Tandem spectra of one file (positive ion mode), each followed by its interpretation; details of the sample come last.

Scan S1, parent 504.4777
250.253 12 C17H32N+
262.253 100 C18H32N+
280.263 13
Call: A weak lead: Cer 33:2;O2, C33H63NO3, [M+H-H2O]+. Estimated probability 0.56. RT = 21.3 min

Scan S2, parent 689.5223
69.071 3
81.070 3
284.258 17
312.289 43
546.515 6
548.504 100 C35H66NO3+
Call: Likely the lipid PE O-32:3 (C37H70NO7P, [M+NH4]+). Estimated probability 0.88. RT = 21.2 min

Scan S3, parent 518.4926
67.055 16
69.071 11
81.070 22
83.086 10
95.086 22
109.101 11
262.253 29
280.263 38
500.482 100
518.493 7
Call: The ion is C34H64NO2+. RT = 20.8 min

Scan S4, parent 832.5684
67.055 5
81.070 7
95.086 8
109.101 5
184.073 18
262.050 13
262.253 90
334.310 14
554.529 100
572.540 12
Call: By mass alone: 109.101 C8H13+, 95.086 C7H11+, 81.070 C6H9+. RT = 20.8 min

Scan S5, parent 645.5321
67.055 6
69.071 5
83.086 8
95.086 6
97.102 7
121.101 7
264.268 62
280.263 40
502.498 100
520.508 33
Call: The ion is C36H74N2O5P+. RT = 21.5 min

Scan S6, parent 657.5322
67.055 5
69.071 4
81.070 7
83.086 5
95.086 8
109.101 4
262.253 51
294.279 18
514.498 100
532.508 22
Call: Tentative composition C37H74N2O5P+. RT = 21.5 min

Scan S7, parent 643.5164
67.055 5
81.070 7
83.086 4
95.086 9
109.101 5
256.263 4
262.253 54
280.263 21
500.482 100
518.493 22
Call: C36H72N2O5P+; most likely C36H71N2O5P as [M+H]+. No structure assigned. RT = 20.7 min

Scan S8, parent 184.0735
60.082 6 C3H10N+
86.097 25 C5H12N+
125.000 12 C2H6O4P+
184.073 100 C5H15NO4P+ precursor
Call: The ion is C5H15NO4P+. Estimated probability 1.00. RT = 21.0 min.
Structure candidates for C5H14NO4P [M]+, most likely first: Phosphocholine, C[N+](C)(C)CCOP(=O)([O-])O 0.49; none of these 0.51

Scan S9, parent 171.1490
69.071 3 C5H9+
72.045 18 C3H6NO+
83.086 6 C6H11+
89.071 45 C3H9N2O+
95.086 3 C7H11+
107.086 3 C8H11+
125.096 3 C8H13O+
153.091 4
153.127 3
171.149 100 C9H19N2O+ precursor
Call: Tentatively 3-Cyclohexyl-1,1-dimethylurea, CN(C)C(=O)NC1CCCCC1 or a related isomer (C9H18N2O, [M+H]+). Estimated probability 0.55. RT = 20.7 min.
Structure candidates for C9H18N2O [M+H]+, most likely first: 3-Cyclohexyl-1,1-dimethylurea, CN(C)C(=O)NC1CCCCC1 0.32; none of these 0.68

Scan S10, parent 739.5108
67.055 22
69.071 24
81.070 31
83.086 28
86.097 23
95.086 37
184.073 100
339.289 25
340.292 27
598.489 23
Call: The ion is C41H73NO8P+. What was isolated is the M+1 isotope of that ion. Estimated probability 0.97. RT = 21.5 min

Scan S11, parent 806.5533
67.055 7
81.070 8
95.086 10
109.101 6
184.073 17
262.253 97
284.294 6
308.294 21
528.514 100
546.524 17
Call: By mass alone: 109.101 C8H13+, 95.086 C7H11+, 81.070 C6H9+, 67.055 C5H7+. RT = 20.7 min

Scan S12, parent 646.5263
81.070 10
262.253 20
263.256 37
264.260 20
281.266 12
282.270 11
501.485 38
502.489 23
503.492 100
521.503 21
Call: By mass alone: 81.070 C6H9+. RT = 20.6 min

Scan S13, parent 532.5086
67.055 16 C5H7+
69.071 13 C5H9+
81.070 22 C6H9+
83.086 12 C6H11+
95.086 24 C7H11+
97.102 7 C7H13+
109.102 12 C8H13+
262.253 24 C18H32N+
294.279 35
514.498 100 C35H64NO+
Call: A weak lead: Cer 35:2;O2, C35H67NO3, [M+H-H2O]+. Estimated probability 0.54. RT = 21.4 min

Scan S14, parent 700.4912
57.071 12 C4H9+
71.086 10 C5H11+
81.070 11 C6H9+
93.070 10 C7H9+
95.086 16 C7H11+
109.102 10 C8H13+
168.078 100 C5H15NO3P+
184.073 11 C5H15NO4P+
299.258 37
559.472 13
Call: Tentative composition C38H71NO8P+. Estimated probability 0.86. RT = 21.5 min

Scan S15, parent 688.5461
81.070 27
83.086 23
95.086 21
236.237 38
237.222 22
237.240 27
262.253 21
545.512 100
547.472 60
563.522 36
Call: By mass alone: 95.086 C7H11+, 83.086 C6H11+, 81.070 C6H9+. RT = 21.2 min

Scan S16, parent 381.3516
81.070 26 C6H9+
95.086 30 C7H11+
109.101 41 C8H13+
111.044 26
123.117 28 C9H15+
135.117 28 C10H15+
147.117 55 C11H15+
159.117 26 C12H15+
161.133 35 C12H17+
381.351 100 C28H45+ precursor
Call: The ion is C28H45+. Likely class: Steroids and steroid derivatives. Estimated probability 0.99. RT = 21.1 min.
Structure candidates for C28H46O [M+H-H2O]+, most likely first: 24-Methylenecholesterol, C=C(CCC(C)C1CCC2C3CC=C4CC(O)CCC4(C)C3CCC12C)C(C)C 0.12; none of these 0.88

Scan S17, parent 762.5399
57.071 19 C4H9+
69.071 35 C5H9+
83.086 45 C6H11+
86.097 65 C5H12N+
97.102 38 C7H13+
111.117 18 C8H15+
146.982 100 C2H5NaO4P+
184.073 17
579.474 57
703.467 20 C39H69NaO7P+
Call: C42H78NNaO7P+; most likely C42H78NO7P as [M+Na]+. No structure assigned. Likely class: Glycerophospholipids. Estimated probability 0.85. RT = 21.5 min

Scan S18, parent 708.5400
60.045 29 C2H6NO+
81.070 79 C6H9+
95.086 39 C7H11+
109.101 18 C8H13+
145.101 18 C11H13+
159.117 18 C12H15+
173.133 19 C13H17+
257.226 100 C19H29+
272.258 33 C16H34NO2+
274.253 65 C19H32N+
Call: C41H74NO8+; most likely C41H75NO9 as [M+H-H2O]+. No structure assigned. Likely class: Sphingolipids. Estimated probability 0.91. RT = 20.8 min

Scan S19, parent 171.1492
69.071 3 C5H9+
72.045 21 C3H6NO+
83.086 6 C6H11+
89.071 45 C3H9N2O+
95.086 3 C7H11+
97.102 2 C7H13+
107.086 4 C8H11+
125.096 4 C8H13O+
153.091 4
171.149 100 C9H19N2O+ precursor
Call: Tentatively 3-Cyclohexyl-1,1-dimethylurea, CN(C)C(=O)NC1CCCCC1 or a related isomer (C9H18N2O, [M+H]+). Estimated probability 0.55. RT = 21.2 min.
Structure candidates for C9H18N2O [M+H]+, most likely first: 3-Cyclohexyl-1,1-dimethylurea, CN(C)C(=O)NC1CCCCC1 0.31; none of these 0.69

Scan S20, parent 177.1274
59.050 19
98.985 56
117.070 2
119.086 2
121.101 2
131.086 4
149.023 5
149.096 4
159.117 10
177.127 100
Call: The ion is C12H17O+. RT = 21.4 min

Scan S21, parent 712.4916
81.070 34 C6H9+
93.070 34 C7H9+
95.086 39 C7H11+
107.086 24 C8H11+
121.101 36 C9H13+
135.117 23 C10H15+
262.253 30
263.256 35
311.258 100
571.470 35
Call: Tentative composition C39H71NO8P+. Likely class: Glycerophospholipids. Estimated probability 0.74. RT = 20.9 min

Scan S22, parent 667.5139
130.003 22
148.013 100 C2H8NNaO3P+
520.508 4 C32H67NNaO2+
542.490 27
560.501 72
667.514 7 C36H73N2NaO5P+ precursor
Call: C36H73N2NaO5P+; most likely C36H73N2O5P as [M+Na]+. No structure assigned. Estimated probability 0.76. RT = 21.0 min.
Structure candidates for C36H73N2O5P [M+Na]+, most likely first: CCCCCCCCCCCCCC=CC(O)C(COP(=O)(O)CCN)NC(=O)CCCCCCCCCCCCCCC 0.13; none of these 0.87

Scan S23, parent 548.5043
67.055 5 C5H7+
69.071 4 C5H9+
80.948 4
81.070 6 C6H9+
95.086 6 C7H11+
109.101 4 C8H13+
250.253 22 C17H32N+
262.253 100 C18H32N+
280.263 14
530.487 6
Call: C35H66NO3+; most likely C35H65NO3 as [M+H]+. No structure assigned. Likely class: Fatty Acyls. Estimated probability 0.93. RT = 20.8 min

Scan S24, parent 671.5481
67.055 5 C5H7+
81.070 7 C6H9+
95.086 8 C7H11+
109.101 5 C8H13+
140.047 8 C3H11NO3P+
262.253 23 C18H32N+
294.279 18
514.498 100 C35H64NO+
532.508 27
546.505 5
Call: Tentative composition C38H76N2O5P+. Estimated probability 0.56. RT = 21.0 min

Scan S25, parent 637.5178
67.055 69 C5H7+
69.071 73 C5H9+
79.055 50 C6H7+
81.070 77 C6H9+
83.086 54 C6H11+
91.055 54 C7H7+
93.070 57 C7H9+
95.086 100 C7H11+
97.102 48 C7H13+
109.101 50 C8H13+
Call: Tentative composition C42H69O4+. RT = 21.4 min

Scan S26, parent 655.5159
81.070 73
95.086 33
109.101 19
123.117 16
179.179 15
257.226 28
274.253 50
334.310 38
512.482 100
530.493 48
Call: By mass alone: 123.117 C9H15+, 109.101 C8H13+, 95.086 C7H11+, 81.070 C6H9+. RT = 20.9 min

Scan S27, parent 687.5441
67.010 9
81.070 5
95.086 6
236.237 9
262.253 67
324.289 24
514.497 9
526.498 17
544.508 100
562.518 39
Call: By mass alone: 95.086 C7H11+, 81.070 C6H9+. RT = 21.1 min

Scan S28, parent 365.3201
66.954 9
66.956 6
69.070 6 C5H9+
81.070 12 C6H9+
95.086 12 C7H11+
109.102 5 C8H13+
157.101 46 C12H13+
159.117 37 C12H15+
203.053 5
365.320 100 C27H41+ precursor
Call: Tentative composition C27H41+. Estimated probability 0.78. RT = 21.1 min

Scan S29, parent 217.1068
57.071 23 C4H9+
71.086 41 C5H11+
89.060 14 C4H9O2+
101.060 10 C5H9O2+
105.037 10
111.044 49 C6H7O2+
129.055 16 C6H9O3+
155.070 100 C8H11O3+
173.081 83 C8H13O4+
217.107 66 C10H17O5+ precursor
Call: Tentatively Lactone G (AA-DEG), O=C1CCCCC(=O)OCCOCCO1 or a related isomer (C10H16O5, [M+H]+). Estimated probability 0.60. RT = 20.7 min.
Structure candidates for C10H16O5 [M+H]+, most likely first: Lactone G (AA-DEG), O=C1CCCCC(=O)OCCOCCO1 0.30; none of these 0.70

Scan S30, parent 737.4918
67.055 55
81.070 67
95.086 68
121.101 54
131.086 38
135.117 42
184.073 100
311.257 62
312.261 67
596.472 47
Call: The ion is C41H71NO8P+. Likely class: Glycerophospholipids. What was isolated is the M+1 isotope of that ion. Estimated probability 0.94. RT = 20.6 min

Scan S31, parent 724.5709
168.078 28 C9H12O3+•
245.226 4
250.253 15 C17H32N+
262.253 100 C18H32N+
276.269 4 C19H34N+
280.263 7
544.509 4
546.524 3
Call: A weak lead: HexCer 36:3;O2, C42H77NO8, [M+H]+. Estimated probability 0.59. RT = 21.5 min

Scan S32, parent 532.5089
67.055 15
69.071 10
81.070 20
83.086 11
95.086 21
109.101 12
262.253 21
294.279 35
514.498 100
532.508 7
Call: The ion is C35H66NO2+. RT = 20.9 min

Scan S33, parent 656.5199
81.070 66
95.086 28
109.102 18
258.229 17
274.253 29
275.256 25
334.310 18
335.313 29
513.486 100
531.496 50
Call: By mass alone: 109.102 C8H13+, 95.086 C7H11+, 81.070 C6H9+. RT = 20.9 min

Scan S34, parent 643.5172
67.055 6 C5H7+
81.070 9 C6H9+
95.086 10 C7H11+
109.102 5 C8H13+
126.032 4
256.263 4
262.253 62 C18H32N+
280.263 22
500.482 100 C34H62NO+
518.493 22 C34H64NO2+
Call: C36H72N2O5P+; most likely C36H71N2O5P as [M+H]+. No structure assigned. Likely class: Sphingolipids. Estimated probability 0.88. RT = 21.2 min.
Structure candidates for C36H71N2O5P [M+H]+, most likely first: CCCCCCCCCC=CCCC=CC(O)C(COP(=O)(O)CCN)NC(=O)CCCCCCCCCCCCCCC 0.46; none of these 0.54

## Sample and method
Source given for the study: Bathymodiolus antarcticus|1684310
Instrument: Q Exactive
Preparation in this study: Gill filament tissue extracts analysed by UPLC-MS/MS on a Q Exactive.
Material: gill filament
Title: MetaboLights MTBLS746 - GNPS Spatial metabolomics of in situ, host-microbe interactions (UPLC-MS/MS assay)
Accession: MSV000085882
